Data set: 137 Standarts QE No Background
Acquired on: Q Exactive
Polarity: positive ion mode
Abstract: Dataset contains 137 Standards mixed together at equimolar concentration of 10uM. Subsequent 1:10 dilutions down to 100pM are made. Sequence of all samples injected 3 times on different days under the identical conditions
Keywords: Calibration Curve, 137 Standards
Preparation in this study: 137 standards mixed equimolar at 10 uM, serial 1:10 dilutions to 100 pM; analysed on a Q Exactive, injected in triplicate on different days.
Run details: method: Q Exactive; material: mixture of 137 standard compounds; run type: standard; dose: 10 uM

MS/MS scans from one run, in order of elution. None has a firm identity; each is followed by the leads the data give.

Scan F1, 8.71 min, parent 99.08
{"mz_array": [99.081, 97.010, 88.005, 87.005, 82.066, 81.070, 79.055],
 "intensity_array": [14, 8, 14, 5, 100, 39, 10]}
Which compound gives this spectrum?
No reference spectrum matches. No formula scored well. Fragments with one fitting formula: 81.070 C6H9+.

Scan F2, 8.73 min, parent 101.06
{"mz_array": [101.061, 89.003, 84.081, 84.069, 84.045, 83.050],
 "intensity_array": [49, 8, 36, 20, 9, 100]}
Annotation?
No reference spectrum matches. No formula scored well. Fragments with one fitting formula: 83.050 C5H7O+.

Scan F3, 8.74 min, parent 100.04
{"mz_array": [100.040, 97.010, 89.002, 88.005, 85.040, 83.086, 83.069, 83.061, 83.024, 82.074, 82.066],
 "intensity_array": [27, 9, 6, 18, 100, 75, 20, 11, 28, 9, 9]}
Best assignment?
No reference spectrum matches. No formula scored well.

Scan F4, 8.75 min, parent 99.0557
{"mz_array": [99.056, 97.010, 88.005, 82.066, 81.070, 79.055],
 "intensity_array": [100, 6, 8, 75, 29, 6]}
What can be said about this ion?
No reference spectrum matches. No formula scored well.

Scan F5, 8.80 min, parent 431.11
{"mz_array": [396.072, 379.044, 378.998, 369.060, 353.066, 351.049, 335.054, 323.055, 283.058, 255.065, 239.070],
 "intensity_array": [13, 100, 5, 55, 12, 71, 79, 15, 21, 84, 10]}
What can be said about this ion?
Reads as metal adduct ion.

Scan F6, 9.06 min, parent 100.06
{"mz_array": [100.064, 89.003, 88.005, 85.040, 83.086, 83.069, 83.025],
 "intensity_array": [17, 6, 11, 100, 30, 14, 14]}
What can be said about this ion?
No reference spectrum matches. No formula scored well.

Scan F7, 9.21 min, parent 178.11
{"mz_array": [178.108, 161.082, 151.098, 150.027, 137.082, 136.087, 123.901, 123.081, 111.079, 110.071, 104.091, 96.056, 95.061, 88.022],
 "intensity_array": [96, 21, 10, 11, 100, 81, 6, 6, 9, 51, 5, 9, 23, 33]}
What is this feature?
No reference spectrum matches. No formula scored well. Fragments with one fitting formula: 136.087 C7H10N3+, 123.081 C8H11O+, 95.061 C5H7N2+.

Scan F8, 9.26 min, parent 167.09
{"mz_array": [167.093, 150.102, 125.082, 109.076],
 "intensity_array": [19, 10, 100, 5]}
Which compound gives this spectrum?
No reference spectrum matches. No formula scored well.

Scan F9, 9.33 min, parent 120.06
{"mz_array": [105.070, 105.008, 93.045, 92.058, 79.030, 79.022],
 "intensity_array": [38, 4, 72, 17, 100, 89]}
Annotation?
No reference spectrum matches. No formula scored well.

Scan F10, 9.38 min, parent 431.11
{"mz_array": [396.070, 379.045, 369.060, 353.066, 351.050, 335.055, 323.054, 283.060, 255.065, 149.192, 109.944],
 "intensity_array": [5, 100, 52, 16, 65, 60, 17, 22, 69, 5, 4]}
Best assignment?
Reads as metal adduct ion.

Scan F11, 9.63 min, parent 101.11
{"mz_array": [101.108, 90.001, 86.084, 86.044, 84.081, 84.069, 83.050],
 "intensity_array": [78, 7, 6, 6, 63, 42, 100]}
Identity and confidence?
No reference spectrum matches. No formula scored well.

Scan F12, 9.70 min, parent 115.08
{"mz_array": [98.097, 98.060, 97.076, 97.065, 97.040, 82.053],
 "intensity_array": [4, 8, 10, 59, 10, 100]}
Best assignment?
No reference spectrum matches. No formula scored well.

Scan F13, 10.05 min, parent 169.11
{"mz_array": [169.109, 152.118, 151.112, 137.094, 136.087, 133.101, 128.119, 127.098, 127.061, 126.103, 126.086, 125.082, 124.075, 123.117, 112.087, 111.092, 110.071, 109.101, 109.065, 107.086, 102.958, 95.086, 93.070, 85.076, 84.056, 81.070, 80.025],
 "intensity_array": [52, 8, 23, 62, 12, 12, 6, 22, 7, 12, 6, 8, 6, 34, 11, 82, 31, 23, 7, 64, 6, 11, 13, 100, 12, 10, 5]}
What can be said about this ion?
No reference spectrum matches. No formula scored well. Fragments with one fitting formula: 111.092 C6H11N2+, 107.086 C8H11+, 85.076 C4H9N2+.

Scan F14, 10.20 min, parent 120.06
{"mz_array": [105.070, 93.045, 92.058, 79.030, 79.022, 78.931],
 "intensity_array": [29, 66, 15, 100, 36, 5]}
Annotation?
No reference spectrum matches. No formula scored well.

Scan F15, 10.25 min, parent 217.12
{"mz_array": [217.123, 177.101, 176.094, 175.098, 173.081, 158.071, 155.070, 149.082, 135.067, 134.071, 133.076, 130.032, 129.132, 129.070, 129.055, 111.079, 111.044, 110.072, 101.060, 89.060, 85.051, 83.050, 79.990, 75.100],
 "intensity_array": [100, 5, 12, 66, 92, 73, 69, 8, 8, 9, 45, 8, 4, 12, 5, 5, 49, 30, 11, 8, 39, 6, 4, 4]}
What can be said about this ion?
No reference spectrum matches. No formula scored well. Fragments with one fitting formula: 129.070 C10H9+, 111.044 C6H7O2+, 101.060 C5H9O2+.

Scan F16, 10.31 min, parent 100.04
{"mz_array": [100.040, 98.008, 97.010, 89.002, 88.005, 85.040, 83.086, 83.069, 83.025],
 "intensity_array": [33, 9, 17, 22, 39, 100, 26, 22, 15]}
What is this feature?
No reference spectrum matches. No formula scored well.
